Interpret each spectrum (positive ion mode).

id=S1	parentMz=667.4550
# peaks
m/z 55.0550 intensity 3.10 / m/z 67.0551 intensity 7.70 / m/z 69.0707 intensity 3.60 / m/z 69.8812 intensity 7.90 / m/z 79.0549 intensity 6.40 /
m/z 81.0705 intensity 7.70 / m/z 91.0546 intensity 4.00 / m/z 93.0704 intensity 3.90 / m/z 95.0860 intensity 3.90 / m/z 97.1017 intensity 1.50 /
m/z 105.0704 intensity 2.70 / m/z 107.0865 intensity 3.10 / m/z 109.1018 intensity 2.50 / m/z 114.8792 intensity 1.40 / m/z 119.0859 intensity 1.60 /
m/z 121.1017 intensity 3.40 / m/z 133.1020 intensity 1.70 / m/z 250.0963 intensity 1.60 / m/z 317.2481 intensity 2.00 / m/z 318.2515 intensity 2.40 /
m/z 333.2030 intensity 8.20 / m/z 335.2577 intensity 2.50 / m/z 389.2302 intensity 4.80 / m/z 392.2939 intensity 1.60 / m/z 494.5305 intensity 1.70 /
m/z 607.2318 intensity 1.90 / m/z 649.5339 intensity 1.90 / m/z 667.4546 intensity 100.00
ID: Peaks explained: 81.0705 C6H9+, 79.0549 C6H7+, 67.0551 C5H7+. Ion formula probably C39H64NaO7+. Confidence 0.69. CE 27.5.

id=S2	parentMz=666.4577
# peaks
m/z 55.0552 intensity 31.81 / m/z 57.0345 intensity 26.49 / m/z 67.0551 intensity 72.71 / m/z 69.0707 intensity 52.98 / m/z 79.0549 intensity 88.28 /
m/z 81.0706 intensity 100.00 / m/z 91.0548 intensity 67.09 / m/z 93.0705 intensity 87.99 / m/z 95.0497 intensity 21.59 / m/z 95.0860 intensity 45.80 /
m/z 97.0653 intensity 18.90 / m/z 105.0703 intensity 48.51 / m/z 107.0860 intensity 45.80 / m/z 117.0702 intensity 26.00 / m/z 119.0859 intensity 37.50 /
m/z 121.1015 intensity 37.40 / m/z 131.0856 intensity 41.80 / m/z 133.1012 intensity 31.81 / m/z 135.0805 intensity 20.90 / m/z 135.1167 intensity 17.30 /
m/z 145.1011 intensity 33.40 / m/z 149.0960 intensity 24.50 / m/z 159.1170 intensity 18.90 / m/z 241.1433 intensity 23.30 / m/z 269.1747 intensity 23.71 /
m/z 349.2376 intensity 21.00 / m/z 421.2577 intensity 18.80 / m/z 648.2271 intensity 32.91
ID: Assigned ions: 93.0705 C7H9+, 81.0706 C6H9+, 79.0549 C6H7+, 67.0551 C5H7+. Ion formula probably C37H64NO9+. Confidence 0.76. CE 27.5.

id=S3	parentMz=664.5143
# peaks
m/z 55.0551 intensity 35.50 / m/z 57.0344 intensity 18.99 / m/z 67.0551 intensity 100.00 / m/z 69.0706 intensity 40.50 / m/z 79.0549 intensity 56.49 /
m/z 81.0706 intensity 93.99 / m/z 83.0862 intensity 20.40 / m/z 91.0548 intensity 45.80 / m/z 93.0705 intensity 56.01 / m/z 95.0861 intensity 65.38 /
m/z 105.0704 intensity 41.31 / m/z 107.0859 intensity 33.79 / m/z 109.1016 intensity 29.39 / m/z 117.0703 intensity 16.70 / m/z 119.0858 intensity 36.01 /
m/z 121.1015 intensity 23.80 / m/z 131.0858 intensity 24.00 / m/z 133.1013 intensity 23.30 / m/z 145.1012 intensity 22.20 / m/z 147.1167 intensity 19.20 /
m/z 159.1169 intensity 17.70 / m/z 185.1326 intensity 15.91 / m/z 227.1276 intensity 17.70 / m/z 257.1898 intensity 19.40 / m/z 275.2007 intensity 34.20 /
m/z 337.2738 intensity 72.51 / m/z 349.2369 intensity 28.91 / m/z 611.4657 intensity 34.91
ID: Ion formula probably C39H70NO7+. CE 27.5.

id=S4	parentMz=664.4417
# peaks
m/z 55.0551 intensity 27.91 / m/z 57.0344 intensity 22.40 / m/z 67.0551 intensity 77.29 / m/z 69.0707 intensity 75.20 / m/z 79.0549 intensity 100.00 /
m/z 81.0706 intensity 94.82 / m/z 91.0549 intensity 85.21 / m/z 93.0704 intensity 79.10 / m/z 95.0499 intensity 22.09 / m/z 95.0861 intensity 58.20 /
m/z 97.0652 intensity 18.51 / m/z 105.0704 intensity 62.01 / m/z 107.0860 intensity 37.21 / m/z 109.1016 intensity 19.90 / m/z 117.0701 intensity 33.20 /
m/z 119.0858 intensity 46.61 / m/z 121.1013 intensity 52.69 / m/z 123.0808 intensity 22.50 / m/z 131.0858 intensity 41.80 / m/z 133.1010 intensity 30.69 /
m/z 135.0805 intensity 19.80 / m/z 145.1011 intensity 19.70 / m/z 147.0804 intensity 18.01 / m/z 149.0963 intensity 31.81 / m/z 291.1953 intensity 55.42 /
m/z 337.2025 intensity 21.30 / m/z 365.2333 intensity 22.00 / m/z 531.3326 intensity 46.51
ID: Low-mass fragments fit 105.0704 C8H9+, 95.0861 C7H11+, 93.0704 C7H9+, 91.0549 C7H7+, 81.0706 C6H9+. No confident formula. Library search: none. CE 27.5.

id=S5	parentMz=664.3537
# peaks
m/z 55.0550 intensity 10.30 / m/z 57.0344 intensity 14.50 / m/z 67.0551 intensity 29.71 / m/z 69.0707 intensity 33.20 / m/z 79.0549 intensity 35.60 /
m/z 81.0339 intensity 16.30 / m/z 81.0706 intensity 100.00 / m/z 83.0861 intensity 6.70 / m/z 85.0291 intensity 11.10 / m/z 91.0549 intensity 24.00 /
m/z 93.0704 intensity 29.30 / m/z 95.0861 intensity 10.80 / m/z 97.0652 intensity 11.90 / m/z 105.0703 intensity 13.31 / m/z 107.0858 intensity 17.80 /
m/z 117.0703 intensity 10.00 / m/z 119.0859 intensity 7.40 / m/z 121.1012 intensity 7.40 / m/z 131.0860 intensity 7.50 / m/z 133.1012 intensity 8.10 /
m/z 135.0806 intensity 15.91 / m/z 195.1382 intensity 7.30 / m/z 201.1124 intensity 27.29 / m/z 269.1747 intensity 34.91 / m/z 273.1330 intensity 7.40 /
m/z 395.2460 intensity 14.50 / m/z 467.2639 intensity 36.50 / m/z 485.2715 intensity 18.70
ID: Likely formula C31H50O14 ([M+NH4]+, ion C31H54NO14+). Confidence 0.84. CE 27.5.

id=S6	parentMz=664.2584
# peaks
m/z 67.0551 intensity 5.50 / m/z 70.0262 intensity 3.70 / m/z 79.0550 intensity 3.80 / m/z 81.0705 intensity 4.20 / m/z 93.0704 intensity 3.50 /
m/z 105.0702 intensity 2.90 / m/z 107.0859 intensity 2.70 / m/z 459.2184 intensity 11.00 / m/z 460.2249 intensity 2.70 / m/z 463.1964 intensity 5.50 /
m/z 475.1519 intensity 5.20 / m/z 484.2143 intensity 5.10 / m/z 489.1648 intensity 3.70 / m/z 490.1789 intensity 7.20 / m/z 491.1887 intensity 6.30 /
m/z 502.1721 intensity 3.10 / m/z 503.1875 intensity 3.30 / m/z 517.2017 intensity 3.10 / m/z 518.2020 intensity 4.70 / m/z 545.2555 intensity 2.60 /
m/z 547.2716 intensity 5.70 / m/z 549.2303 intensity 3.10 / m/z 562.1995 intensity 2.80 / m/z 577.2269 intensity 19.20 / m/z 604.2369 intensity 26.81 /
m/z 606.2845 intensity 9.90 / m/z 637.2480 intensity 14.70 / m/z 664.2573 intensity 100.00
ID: Precursor loses HCN to 637.2480, C6H10O4 to 518.2020. Low-mass fragments fit 107.0859 C8H11+, 105.0702 C8H9+, 93.0704 C7H9+, 81.0705 C6H9+. No confident formula. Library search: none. CE 27.5.

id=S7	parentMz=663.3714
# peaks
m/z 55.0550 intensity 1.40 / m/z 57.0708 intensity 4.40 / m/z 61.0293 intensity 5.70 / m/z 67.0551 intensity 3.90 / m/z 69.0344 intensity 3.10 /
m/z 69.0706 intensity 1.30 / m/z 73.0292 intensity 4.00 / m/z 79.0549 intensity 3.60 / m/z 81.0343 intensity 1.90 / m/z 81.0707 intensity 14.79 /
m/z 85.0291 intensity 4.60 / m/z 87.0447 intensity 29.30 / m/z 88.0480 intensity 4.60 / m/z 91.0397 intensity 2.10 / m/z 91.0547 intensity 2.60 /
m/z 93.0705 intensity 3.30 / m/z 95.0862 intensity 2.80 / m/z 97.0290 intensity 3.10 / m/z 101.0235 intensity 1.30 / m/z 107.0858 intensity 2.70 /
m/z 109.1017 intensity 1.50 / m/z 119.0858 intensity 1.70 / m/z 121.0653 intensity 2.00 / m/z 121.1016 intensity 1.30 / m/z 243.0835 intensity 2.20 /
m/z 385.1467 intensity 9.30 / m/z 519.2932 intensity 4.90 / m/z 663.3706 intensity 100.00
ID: Low-mass fragments fit 107.0858 C8H11+, 97.0290 C5H5O2+, 95.0862 C7H11+, 93.0705 C7H9+, 87.0447 C4H7O2+. No confident formula. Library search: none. CE 27.5.

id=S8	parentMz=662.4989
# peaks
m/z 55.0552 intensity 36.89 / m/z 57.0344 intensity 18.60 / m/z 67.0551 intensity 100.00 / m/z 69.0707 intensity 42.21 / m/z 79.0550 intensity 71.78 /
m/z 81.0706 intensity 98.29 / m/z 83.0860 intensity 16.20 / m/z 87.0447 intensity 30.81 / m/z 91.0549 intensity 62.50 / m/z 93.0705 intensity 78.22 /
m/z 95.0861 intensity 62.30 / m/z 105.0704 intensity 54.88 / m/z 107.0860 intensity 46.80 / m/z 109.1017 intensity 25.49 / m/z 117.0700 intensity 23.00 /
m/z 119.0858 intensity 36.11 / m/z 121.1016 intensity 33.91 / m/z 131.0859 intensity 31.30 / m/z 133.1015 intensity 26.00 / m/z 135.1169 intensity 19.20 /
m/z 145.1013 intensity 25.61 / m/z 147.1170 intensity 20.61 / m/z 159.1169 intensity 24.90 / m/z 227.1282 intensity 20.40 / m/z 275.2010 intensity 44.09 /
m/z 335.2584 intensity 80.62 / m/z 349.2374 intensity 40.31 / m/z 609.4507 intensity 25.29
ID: Ion formula probably C39H68NO7+. Confidence 0.59. CE 27.5.

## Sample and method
Study organism: Raphanus sativus
Mass spectrometer: Q Exactive
Dataset: Reference metabolome of Raphanus sativus, several tissues, redundant spectra removed
